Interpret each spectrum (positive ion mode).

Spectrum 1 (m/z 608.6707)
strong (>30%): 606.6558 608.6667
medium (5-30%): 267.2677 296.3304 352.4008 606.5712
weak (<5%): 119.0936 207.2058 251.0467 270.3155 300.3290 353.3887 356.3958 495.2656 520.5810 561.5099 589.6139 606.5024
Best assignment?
Best ion formula, uncertain: C41H86NO+. RT = 9.6 min

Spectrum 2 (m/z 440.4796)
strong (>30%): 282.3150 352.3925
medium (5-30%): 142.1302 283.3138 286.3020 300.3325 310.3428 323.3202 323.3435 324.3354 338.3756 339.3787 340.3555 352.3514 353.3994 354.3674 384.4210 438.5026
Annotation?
Composition C29H62NO+; not identified further. This scan alone may not settle the call. RT = 10.5 min

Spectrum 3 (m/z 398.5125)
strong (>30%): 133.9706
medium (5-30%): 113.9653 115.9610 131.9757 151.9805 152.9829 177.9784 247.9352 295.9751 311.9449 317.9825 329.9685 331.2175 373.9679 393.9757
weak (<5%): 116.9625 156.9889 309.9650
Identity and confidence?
Reads as inorganic or metal-containing ion. RT = 12.9 min

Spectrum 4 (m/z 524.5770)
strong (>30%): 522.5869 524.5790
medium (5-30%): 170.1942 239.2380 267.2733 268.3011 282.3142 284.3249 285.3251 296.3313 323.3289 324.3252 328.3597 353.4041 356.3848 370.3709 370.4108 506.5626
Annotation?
Best ion formula, uncertain: C35H74NO+. RT = 11.3 min

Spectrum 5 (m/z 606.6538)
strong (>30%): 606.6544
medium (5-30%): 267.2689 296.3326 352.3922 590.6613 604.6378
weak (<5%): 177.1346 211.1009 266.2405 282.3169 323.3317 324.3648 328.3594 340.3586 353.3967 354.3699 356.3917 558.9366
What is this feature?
Best ion formula, uncertain: C41H84NO+. RT = 12.1 min

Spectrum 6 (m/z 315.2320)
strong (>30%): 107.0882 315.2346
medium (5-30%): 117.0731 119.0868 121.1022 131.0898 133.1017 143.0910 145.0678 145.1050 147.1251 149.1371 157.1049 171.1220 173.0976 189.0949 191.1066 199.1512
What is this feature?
Best ion formula, uncertain: C21H31O2+. Much of the strong signal is not assigned to this ion. RT = 7.3 min

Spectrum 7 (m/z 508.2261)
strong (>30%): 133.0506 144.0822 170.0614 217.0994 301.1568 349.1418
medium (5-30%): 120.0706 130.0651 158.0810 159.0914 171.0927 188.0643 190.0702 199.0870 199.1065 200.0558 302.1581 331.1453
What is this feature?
Fragments with one fitting formula: 144.0822 C10H10N+, 130.0651 C9H8N+. No formula scored well. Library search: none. RT = 3.5 min

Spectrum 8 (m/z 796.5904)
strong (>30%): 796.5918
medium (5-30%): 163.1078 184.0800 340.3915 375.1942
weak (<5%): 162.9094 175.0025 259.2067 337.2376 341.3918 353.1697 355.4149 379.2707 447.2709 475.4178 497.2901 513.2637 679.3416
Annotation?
Composition C43H83NNaO10+; not identified further. This ion alone may not settle the call. RT = 8.6 min

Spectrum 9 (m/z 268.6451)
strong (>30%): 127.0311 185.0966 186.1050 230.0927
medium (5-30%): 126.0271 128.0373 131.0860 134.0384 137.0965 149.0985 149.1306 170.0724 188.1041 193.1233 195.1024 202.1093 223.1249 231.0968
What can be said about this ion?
No formula scored well. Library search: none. RT = 3.7 min

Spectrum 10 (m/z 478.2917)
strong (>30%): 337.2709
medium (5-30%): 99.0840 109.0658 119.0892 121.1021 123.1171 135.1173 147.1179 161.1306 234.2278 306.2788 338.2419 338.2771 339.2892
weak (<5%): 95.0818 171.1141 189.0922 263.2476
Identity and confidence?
Composition C23H45NO7P+; not identified further. RT = 5.7 min

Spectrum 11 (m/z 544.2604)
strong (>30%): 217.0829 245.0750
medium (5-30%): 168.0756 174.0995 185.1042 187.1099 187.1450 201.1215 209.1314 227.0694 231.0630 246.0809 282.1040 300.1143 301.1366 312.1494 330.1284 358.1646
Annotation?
Best ion formula, uncertain: C23H38N5O10+. RT = 2.4 min.
Peak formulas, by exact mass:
174.0995: C5H12N5O2+
185.1042: C7H13N4O2+
187.1099: C11H13N3+•
187.1450: C9H19N2O2+
217.0829: C8H13N2O5+
227.0694: C12H9N3O2+•
231.0630: C8H11N2O6+
300.1143: C7H18N5O8+
301.1366: C8H21N4O8+

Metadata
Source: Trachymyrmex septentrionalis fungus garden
Instrument: maXis
Method: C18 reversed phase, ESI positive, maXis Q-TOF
Extract: dichloromethane:methanol 2:1
Material: fungus garden
Study: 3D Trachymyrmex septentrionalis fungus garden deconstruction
